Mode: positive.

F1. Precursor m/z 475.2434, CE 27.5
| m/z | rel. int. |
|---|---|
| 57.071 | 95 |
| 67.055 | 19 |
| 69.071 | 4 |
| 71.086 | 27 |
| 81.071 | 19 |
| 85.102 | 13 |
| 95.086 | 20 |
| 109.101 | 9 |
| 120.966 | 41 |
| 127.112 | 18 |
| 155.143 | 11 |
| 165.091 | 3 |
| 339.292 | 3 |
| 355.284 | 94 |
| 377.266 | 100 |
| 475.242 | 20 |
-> Likely the lipid PA 18:0 (C21H41O8P, [M+Na]+). Confidence 0.84.
Assigned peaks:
57.071 C4H9+
67.055 C5H7+
69.071 C5H9+
71.086 C5H11+
81.071 C6H9+
85.102 C6H13+
95.086 C7H11+
109.101 C8H13+
127.112 C8H15O+
155.143 C10H19O+
377.266 C21H38NaO4+ (H3PO4 lost)
475.242 precursor

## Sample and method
Species named by the depositors: Stemona japonica
Instrument: Q Exactive
Dataset: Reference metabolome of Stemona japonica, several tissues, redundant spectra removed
